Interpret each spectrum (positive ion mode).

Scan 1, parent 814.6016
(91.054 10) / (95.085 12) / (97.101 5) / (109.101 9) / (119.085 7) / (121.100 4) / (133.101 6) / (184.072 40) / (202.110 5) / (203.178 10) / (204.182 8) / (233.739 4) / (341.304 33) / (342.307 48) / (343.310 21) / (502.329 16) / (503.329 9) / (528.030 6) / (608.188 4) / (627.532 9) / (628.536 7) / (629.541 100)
By mass alone: 133.101 C10H13+, 119.085 C9H11+, 109.101 C8H13+, 97.101 C7H13+, 95.085 C7H11+, 91.054 C7H7+. No confident formula. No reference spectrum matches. tR 17.3 min.

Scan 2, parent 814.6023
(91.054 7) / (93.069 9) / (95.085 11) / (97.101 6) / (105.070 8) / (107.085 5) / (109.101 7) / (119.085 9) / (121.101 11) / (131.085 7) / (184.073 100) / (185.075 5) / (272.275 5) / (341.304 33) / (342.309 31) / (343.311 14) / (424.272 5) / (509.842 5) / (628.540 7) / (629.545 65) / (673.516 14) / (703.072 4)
By mass alone: 131.085 C10H11+, 121.101 C9H13+, 119.085 C9H11+, 109.101 C8H13+, 107.085 C8H11+, 105.070 C8H9+, 97.101 C7H13+, 95.085 C7H11+, 93.069 C7H9+, 91.054 C7H7+. No confident formula. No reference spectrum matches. tR 17.6 min.

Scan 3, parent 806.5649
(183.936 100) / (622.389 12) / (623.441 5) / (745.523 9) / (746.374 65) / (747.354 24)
Best ion formula, uncertain: C46H81NO8P+. Much of the strong signal is not assigned to this ion. tR 17.7 min.

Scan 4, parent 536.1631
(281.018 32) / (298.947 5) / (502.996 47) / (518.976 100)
Likely siloxane background ion. This scan alone may not settle the call. tR 18.3 min.

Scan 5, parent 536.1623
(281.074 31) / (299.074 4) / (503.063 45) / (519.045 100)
Likely siloxane background ion. This scan alone may not settle the call. tR 18.4 min.

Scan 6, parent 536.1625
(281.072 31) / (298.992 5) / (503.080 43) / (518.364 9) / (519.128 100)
Likely siloxane background ion. This scan alone may not settle the call. tR 18.5 min.

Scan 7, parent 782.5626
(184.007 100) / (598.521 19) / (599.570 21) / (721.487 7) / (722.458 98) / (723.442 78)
Best ion formula, uncertain: C44H81NO8P+. This scan alone may not settle the call. Much of the strong signal is not assigned to this ion. tR 18.6 min.

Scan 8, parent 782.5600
(146.981 10) (C2H5NaO4P+) / (184.073 100) / (577.507 5) / (598.488 6) / (599.490 16) / (723.482 13) / (782.557 12) (C42H82NNaO8P+ (precursor))
Best ion formula, uncertain: C42H82NNaO8P+. tR 18.8 min.

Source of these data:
Organism or sample type: Homo sapiens
Acquired on: LTQ Velos ETD
Material: blood plasma
Clinical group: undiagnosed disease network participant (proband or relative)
Method: LC-MS/MS lipidomics positive mode
Project: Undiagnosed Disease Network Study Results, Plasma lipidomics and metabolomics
